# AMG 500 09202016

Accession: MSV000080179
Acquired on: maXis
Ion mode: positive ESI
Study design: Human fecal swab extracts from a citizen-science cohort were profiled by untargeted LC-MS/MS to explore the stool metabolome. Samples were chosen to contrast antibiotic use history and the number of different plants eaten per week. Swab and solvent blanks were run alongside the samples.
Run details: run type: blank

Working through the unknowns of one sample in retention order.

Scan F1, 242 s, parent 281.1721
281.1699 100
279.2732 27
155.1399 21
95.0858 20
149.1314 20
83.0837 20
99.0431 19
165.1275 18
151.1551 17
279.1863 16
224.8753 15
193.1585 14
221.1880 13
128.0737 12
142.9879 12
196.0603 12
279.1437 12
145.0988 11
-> Tentative composition C14H26NaO4+. Another ion of the same compound would help confirm this.

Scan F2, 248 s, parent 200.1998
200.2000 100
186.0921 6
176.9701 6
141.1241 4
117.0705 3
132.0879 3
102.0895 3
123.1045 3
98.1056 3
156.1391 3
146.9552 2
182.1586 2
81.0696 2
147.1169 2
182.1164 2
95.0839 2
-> Tentative composition C12H26NO+. This scan alone may not settle the call.

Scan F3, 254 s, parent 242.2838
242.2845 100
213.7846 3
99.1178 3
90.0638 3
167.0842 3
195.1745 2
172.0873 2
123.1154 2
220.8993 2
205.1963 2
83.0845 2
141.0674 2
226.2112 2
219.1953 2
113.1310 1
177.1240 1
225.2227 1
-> Composition C16H36N+; not identified further.

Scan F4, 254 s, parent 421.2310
421.2329 100 C18H39NaO7P+ (precursor)
321.1443 11 C12H27NaO6P+ loss of C6H12O
221.0531 4
146.9812 4 C2H5NaO4P+
419.2374 1
322.1438 1
209.0257 1
321.0378 1
321.0667 1
419.3289 1
85.0990 1
171.0605 1
215.0141 1
179.1384 1
260.2967 1
289.2057 1
343.2805 1
167.0391 1
-> [M+Na]+ of C18H39O7P; best candidate, uncertain: Tri(butoxyethyl)phosphate, CCCCOCCOP(=O)(OCCOCCCC)OCCOCCCC. Likely class: Organic phosphoric acids and derivatives. Confidence 0.61.
Structure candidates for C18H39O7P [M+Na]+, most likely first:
- Tri(butoxyethyl)phosphate, CCCCOCCOP(=O)(OCCOCCCC)OCCOCCCC (68%)
- other (32%)

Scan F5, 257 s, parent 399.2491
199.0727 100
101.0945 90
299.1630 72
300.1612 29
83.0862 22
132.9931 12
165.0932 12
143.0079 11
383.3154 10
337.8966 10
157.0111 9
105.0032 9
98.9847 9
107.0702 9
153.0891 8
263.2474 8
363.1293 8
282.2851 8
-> By mass alone: 107.0702 C4H11O3+, 83.0862 C6H11+.

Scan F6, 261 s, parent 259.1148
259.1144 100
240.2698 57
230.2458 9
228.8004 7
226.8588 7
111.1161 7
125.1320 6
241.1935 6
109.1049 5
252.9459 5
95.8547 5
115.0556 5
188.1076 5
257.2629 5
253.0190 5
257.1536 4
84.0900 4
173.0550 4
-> Unassigned.

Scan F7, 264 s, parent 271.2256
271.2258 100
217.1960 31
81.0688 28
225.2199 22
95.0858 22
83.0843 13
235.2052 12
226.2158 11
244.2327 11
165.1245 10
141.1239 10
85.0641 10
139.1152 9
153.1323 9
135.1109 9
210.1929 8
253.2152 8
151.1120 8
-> Composition C16H31O3+; not identified further.

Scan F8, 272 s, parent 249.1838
249.1844 100 C16H25O2+ (precursor)
193.1220 26 C12H17O2+ loss of C4H8
137.0598 4 C8H9O2+ loss of C8H16
194.1244 3
204.9769 1
189.0708 1
147.1024 1
134.0965 1
137.1293 1
151.0960 1
100.1224 1
182.9261 1
166.0961 1
87.0447 1
233.2347 1
193.0802 1
-> [M+H]+ of C16H24O2; best candidate, uncertain: 3',5'-Bis(tert-butyl)-4'-hydroxyacetophenone, CC(=O)c1cc(C(C)(C)C)c(O)c(C(C)(C)C)c1. This scan alone may not settle the call. Confidence 0.62.
Structure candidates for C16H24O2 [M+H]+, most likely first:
- 3',5'-Bis(tert-butyl)-4'-hydroxyacetophenone, CC(=O)c1cc(C(C)(C)C)c(O)c(C(C)(C)C)c1 (62%)
- other (38%)

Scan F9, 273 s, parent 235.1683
235.1684 100 C15H23O2+ (precursor)
179.1073 16 C11H15O2+ loss of C4H8
163.0374 5
95.0858 4 C7H11+ loss of C8H12O2
97.0645 4 C6H9O+ loss of C9H14O
217.1140 3
121.0796 3
159.1122 3
217.9411 2
162.0061 2
233.1045 1
-> Tentative composition C15H23O2+. Confidence 0.73.

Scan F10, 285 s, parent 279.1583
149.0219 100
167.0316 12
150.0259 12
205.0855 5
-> Composition C16H23O4+; not identified further. This scan alone may not settle the call.

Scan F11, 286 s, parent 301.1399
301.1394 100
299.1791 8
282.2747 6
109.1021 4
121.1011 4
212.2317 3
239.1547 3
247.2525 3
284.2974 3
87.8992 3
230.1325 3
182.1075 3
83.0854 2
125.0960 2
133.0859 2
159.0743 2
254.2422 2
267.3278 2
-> Tentative composition C16H22NaO4+. This scan alone may not settle the call.

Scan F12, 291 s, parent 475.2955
251.0465 100 C12H12O4P+
363.1711 94 C20H28O4P+ loss of C8H16
419.2330 68 C24H36O4P+ loss of C4H8
307.1082 20 C16H20O4P+ loss of C12H24
364.1738 20
420.2343 17
252.0501 14
475.2997 11 C28H44O4P+ (precursor)
175.0134 7
365.1693 7
473.3170 5
117.0920 4
105.0679 3
381.1910 3
233.0340 3
437.2562 3
382.1816 3
421.2384 2
-> Likely formula C28H43O4P ([M+H]+, ion C28H44O4P+). Likely class: Organic phosphoric acids and derivatives. Confidence 0.86.
Structure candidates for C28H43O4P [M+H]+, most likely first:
- bis(2,4-ditert-butylphenyl) hydrogen phosphate, CC(C)(C)c1ccc(OP(=O)(O)Oc2ccc(C(C)(C)C)cc2C(C)(C)C)c(C(C)(C)C)c1 (30%)
- bis(2,6-ditert-butylphenyl) hydrogen phosphate, CC(C)(C)c1cccc(C(C)(C)C)c1OP(=O)(O)Oc1c(C(C)(C)C)cccc1C(C)(C)C (7%)
- CC(C)(C)CC(C)(C)c1ccc(OP(=O)(O)Oc2ccc(C(C)(C)CC(C)(C)C)cc2)cc1 (4%)
- bis(3,5-ditert-butylphenyl) hydrogen phosphate, CC(C)(C)c1cc(OP(=O)(O)Oc2cc(C(C)(C)C)cc(C(C)(C)C)c2)cc(C(C)(C)C)c1 (3%)
- other (56%)

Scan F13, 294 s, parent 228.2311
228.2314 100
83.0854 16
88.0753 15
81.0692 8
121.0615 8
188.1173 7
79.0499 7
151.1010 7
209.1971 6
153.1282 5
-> [M+H]+ of C14H29NO; a weak lead is Tetradecanamide, CCCCCCCCCCCCCC(N)=O or something close to it.

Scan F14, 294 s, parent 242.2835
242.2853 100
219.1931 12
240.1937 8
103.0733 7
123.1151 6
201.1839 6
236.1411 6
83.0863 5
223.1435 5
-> Tentative composition C16H36N+.

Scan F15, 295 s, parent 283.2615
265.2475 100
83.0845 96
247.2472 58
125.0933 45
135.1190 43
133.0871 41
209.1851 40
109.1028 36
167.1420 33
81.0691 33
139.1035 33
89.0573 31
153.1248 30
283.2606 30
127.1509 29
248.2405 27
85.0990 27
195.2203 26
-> Tentative composition C18H35O2+. Much of the strong signal is not assigned to this ion.
